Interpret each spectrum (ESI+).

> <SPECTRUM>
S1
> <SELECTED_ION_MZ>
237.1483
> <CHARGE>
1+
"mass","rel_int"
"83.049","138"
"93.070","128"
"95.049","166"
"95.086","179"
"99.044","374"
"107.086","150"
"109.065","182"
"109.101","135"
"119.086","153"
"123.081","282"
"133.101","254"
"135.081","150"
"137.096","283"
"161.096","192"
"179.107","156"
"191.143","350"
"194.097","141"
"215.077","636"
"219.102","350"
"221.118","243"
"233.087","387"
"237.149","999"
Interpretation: Losses from the precursor: CH2O2 to 191.143. Fragments with one fitting formula: 137.096 C9H13O+, 135.081 C9H11O+, 133.101 C10H13+, 123.081 C8H11O+, 119.086 C9H11+, 109.101 C8H13+, 109.065 C7H9O+, 107.086 C8H11+, 99.044 C5H7O2+, 95.086 C7H11+, 95.049 C6H7O+, 93.070 C7H9+, 83.049 C5H7O+. RT 159 s.

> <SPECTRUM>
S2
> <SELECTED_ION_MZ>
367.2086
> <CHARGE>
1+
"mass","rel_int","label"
"81.871","37",""
"87.044","48","C4H7O2+"
"97.065","51","C6H9O+"
"99.044","55","C5H7O2+"
"139.112","45","C9H15O+"
"141.055","44","C7H9O3+"
"149.060","72","C9H9O2+"
"155.070","120","C8H11O3+"
"162.979","43",""
"180.990","183",""
"201.892","36",""
"204.790","47",""
"211.095","158","C9H16NaO4+"
"223.095","60","C10H16NaO4+"
"349.236","44",""
"367.209","999","precursor"
Interpretation: Tentative composition C18H32NaO6+. A better scan would help confirm this. RT 296 s.

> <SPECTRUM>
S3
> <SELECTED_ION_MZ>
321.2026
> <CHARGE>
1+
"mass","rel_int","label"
"70.065","92","C4H8N+"
"81.034","92","C5H5O+"
"84.081","320","C5H10N+"
"86.097","998","C5H12N+"
"91.889","88",""
"118.086","62","C5H12NO2+"
"122.060","135","C7H8NO+"
"125.096","69","C8H13O+"
"130.050","109","C5H8NO3+"
"130.086","83","C6H12NO2+"
"132.102","999","C6H14NO2+"
"133.105","98",""
"140.107","79","C8H14NO+"
"142.123","102","C8H16NO+"
"158.081","68","C7H12NO3+"
"187.144","110","C9H19N2O2+"
"190.072","72",""
"195.074","75",""
"221.129","111","C12H17N2O2+"
"237.160","165","C13H21N2O2+ loss of CH8O4"
"267.134","242",""
"303.155","60",""
Interpretation: C14H29N2O6+; most likely C14H28N2O6 as [M+H]+. No structure assigned. A better scan would help confirm this. RT 23 s.
Candidates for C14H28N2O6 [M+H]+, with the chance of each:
CCC(=O)NCCCCCNCC(=O)C(O)C(O)C(O)CO (in silico): 0.16
other: 0.84

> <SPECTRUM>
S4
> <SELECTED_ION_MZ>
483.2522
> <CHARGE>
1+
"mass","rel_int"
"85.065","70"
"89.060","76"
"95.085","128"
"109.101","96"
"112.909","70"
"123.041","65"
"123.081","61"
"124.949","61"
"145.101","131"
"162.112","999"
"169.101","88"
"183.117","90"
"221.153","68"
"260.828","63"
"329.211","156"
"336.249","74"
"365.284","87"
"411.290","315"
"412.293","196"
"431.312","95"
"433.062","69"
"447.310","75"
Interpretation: Fragments with one fitting formula: 169.101 C13H13+, 162.112 C7H16NO3+, 145.101 C11H13+, 123.081 C8H11O+, 109.101 C8H13+, 95.085 C7H11+, 89.060 C4H9O2+, 85.065 C5H9O+. RT 253 s.

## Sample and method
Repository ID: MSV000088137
